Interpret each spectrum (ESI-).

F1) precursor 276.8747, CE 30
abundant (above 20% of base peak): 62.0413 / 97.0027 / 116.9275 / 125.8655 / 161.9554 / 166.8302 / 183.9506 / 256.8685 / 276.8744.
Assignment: Likely inorganic or metal-containing ion. Confidence 0.65. Retention 0.2 min.

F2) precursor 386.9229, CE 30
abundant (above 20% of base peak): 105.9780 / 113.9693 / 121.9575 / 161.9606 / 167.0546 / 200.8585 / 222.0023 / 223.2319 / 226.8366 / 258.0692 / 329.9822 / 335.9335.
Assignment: Likely inorganic or metal-containing ion. Confidence 0.65. Retention 0.2 min.

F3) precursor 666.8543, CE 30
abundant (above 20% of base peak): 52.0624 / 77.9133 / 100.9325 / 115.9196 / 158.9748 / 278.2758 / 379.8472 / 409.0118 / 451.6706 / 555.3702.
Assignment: Likely inorganic or metal-containing ion. Confidence 0.65. Retention 0.2 min.

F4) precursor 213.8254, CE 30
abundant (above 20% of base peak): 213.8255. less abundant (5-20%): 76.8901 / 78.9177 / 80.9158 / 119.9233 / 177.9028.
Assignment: Likely inorganic or metal-containing ion. Confidence 0.65. Retention 0.2 min.

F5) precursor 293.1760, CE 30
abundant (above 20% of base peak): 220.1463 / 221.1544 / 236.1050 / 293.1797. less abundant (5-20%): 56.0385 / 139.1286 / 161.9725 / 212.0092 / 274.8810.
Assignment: Tentatively CC(C)(C)C1=CC(O)(CCC(=O)O)C=C(C(C)(C)C)C1=O or a related isomer (C17H26O4, [M-H]-). Confidence 0.50. Retention 0.2 min.
Fragment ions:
- 236.1050 = C13H16O4-•
- 221.1544 = C14H21O2- (C3H4O2 lost)
- 220.1463 = C14H20O2-•
Chance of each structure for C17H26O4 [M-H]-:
- CC(C)(C)C1=CC(O)(CCC(=O)O)C=C(C(C)(C)C)C1=O 0.33
- 2-(3,5-ditert-butyl-4-hydroxyphenoxy)propanoic acid, CC(Oc1cc(C(C)(C)C)c(O)c(C(C)(C)C)c1)C(=O)O 0.10
- none of these 0.57

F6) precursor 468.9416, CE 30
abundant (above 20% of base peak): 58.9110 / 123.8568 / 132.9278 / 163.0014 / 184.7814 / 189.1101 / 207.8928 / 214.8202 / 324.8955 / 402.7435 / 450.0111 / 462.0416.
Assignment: Likely inorganic or metal-containing ion. Confidence 0.65. Retention 0.2 min.

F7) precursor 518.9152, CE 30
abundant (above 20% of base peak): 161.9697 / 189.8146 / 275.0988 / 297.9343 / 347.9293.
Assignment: Likely inorganic or metal-containing ion. Confidence 0.65. Retention 0.2 min.

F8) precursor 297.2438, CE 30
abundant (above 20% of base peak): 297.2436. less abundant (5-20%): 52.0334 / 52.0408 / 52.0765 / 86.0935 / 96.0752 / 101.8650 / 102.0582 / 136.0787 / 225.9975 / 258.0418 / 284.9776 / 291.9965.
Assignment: Tentative composition C18H33O3-. The spectrum may be mixed. Retention 0.3 min.

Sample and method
Mass spectrometer: Thermo Q Exactive HF-X Orbitrap
Preparation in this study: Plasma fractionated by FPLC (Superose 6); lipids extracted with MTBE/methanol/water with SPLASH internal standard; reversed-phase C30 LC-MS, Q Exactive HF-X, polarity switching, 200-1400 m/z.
Sample metadata: method: reversed phase C30, polarity switching; run type: pooled QC; sec fraction: QC Pool; chromatography: Reversed phase; Thermo Accucore C30 (150 x 2.1 mm, 2.6 µm); material: Blood (plasma)
Data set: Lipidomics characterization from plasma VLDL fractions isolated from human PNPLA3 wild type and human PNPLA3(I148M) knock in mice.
